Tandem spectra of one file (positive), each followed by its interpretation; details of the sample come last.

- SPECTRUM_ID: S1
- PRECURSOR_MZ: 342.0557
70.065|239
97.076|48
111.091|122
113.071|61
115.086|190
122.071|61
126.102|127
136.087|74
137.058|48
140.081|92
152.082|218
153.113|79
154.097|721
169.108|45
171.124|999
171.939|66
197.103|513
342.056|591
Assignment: Likely formula C12H16BrN5O2 ([M+H]+, ion C12H17BrN5O2+). Retention 1.6 min.
Ranked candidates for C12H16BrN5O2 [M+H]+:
- CN1C(=N)NC(=O)C1CCCNC(=O)c1cc(Br)c[nH]1 (in silico): 0.16
- not listed: 0.84
Assigned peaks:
- 342.056 precursor
- 197.103 C8H13N4O2+
- 171.939 C5H3BrNO+
- 171.124 C7H15N4O+
- 169.108 C7H13N4O+
- 154.097 C7H12N3O+
- 153.113 C7H13N4+
- 152.082 C7H10N3O+
- 140.081 C6H10N3O+
- 136.087 C7H10N3+
- 126.102 C6H12N3+
- 122.071 C6H8N3+
- 115.086 C5H11N2O+
- 113.071 C5H9N2O+
- 111.091 C6H11N2+
- 97.076 C5H9N2+
- 70.065 C4H8N+

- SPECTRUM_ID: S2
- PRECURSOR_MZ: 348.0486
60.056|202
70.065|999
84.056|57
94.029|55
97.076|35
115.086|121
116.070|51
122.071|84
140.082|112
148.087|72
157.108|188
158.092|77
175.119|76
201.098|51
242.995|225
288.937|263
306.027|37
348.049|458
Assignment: Fragments with one fitting formula: 158.092 C6H12N3O2+, 148.087 C8H10N3+, 140.082 C6H10N3O+, 122.071 C6H8N3+, 116.070 C5H10NO2+, 115.086 C5H11N2O+, 94.029 C5H4NO+, 84.056 C3H6N3+, 70.065 C4H8N+. Possible markers: 70.065 (proline immonium). Tentative formulas, best first: C11H14N3O8S+, score 0.12. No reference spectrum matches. Retention 1.5 min.

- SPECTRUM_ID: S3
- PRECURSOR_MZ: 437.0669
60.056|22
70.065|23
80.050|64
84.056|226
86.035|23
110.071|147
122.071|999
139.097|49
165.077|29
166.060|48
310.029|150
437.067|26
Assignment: Fragments with one fitting formula: 122.071 C6H8N3+, 110.071 C5H8N3+, 84.056 C3H6N3+, 80.050 C5H6N+. Formula: undetermined. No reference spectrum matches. Retention 1.4 min.

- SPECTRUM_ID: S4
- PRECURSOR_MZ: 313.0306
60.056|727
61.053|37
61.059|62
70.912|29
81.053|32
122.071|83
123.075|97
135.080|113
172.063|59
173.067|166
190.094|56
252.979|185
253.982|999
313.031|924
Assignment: Tentative formulas, best first: C15H10ClN4S+, score 0.19. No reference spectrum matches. Retention 1.4 min.

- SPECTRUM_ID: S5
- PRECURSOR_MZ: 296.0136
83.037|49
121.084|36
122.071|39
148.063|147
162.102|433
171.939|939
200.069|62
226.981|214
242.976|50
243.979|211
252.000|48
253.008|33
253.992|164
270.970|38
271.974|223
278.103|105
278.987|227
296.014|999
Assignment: Mass differences fit NH3 to 278.987. Formula: undetermined. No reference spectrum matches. Retention 1.5 min.

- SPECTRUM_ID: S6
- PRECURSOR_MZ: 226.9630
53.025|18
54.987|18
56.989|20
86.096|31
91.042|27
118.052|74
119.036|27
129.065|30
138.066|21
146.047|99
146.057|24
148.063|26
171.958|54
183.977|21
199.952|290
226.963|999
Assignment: Mass differences fit HCN to 199.952. Formula: undetermined. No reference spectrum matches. Retention 1.5 min.

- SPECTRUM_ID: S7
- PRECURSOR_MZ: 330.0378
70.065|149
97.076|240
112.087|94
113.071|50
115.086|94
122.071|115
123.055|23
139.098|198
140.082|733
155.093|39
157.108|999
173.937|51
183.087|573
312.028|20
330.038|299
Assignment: Fragments with one fitting formula: 140.082 C6H10N3O+, 122.071 C6H8N3+, 115.086 C5H11N2O+, 113.071 C5H9N2O+, 112.087 C5H10N3+, 97.076 C5H9N2+, 70.065 C4H8N+. Formula: undetermined. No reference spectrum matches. Retention 1.5 min.

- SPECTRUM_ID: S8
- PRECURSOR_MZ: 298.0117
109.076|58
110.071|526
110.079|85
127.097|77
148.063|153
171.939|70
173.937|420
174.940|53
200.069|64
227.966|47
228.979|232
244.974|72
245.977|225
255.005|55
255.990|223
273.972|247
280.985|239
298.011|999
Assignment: Mass differences fit NH3 to 280.985, HNCO to 255.005. Formula: undetermined. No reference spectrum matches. Retention 1.4 min.

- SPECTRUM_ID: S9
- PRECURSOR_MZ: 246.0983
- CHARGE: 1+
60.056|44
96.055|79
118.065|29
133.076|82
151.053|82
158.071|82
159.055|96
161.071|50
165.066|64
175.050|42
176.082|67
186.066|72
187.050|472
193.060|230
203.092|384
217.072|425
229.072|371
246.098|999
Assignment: [M+H]+ of C11H11N5O2; best candidate, uncertain: N=C1NC(=O)C(=C2CCNC(=O)c3[nH]ccc32)N1. Retention 1.5 min.
Ranked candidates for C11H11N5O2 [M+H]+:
- N=C1NC(=O)C(=C2CCNC(=O)c3[nH]ccc32)N1: 0.59
- NC1=NC(=C2CNC(=O)c3[nH]ccc3C2)C(=O)N1: 0.06
- not listed: 0.35
Assigned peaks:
- 246.098 precursor
- 229.072 C11H9N4O2+ (loss of NH3)
- 217.072 C10H9N4O2+ (loss of CH3N)
- 203.092 C10H11N4O+ (loss of HNCO)
- 187.050 C10H7N2O2+ (loss of CH5N3)
- 186.066 C10H8N3O+ (loss of CH4N2O)
- 176.082 C9H10N3O+ (loss of C2H2N2O)
- 175.050 C9H7N2O2+ (loss of C2H5N3)
- 165.066 C8H9N2O2+ (loss of C3H3N3)
- 161.071 C9H9N2O+ (loss of C2H3N3O)
- 159.055 C9H7N2O+ (loss of C2H5N3O)
- 158.071 C9H8N3+ (loss of C2H4N2O2)
- 133.076 C8H9N2+
- 118.065 C8H8N+
- 96.055 C4H6N3+

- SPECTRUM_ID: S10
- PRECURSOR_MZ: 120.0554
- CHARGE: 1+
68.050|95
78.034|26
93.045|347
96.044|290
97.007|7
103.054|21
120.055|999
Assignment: Composition C6H6N3+; not identified further. Retention 1.5 min.

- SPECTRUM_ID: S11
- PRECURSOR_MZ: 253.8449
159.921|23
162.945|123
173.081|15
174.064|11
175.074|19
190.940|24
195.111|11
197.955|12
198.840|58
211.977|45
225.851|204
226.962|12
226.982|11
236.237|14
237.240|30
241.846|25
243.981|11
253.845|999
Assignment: Likely inorganic or metal-containing ion. Retention 1.5 min.

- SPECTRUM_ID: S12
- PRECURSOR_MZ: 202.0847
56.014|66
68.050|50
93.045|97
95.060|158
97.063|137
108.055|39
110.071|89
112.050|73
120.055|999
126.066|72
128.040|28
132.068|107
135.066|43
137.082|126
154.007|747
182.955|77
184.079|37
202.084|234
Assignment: Fragments with one fitting formula: 137.082 C6H9N4+, 110.071 C5H8N3+, 95.060 C5H7N2+, 93.045 C5H5N2+, 68.050 C4H6N+, 56.014 C2H2NO+. Formula: undetermined. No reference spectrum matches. Retention 1.5 min.

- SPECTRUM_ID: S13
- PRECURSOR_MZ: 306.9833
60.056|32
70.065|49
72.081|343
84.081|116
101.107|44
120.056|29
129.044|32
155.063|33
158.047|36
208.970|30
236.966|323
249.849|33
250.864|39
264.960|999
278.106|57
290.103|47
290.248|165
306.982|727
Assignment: Fragments with one fitting formula: 84.081 C5H10N+, 72.081 C4H10N+. Formula: undetermined. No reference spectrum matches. Retention 1.5 min.

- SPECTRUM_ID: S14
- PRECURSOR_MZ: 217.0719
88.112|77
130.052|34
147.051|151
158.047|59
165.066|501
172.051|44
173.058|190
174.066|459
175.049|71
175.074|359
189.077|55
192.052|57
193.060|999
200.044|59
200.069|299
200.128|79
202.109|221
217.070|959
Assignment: Mass differences fit HNCO to 174.066. Formula: undetermined. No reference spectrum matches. Retention 1.4 min.

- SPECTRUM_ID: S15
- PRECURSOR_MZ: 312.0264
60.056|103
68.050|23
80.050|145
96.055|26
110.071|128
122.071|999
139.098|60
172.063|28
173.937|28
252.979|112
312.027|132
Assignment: Fragments with one fitting formula: 122.071 C6H8N3+, 110.071 C5H8N3+, 80.050 C5H6N+. Formula: undetermined. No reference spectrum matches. Retention 1.5 min.

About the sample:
Source given for the study: environmental samples
Acquired on: Q Exactive
Study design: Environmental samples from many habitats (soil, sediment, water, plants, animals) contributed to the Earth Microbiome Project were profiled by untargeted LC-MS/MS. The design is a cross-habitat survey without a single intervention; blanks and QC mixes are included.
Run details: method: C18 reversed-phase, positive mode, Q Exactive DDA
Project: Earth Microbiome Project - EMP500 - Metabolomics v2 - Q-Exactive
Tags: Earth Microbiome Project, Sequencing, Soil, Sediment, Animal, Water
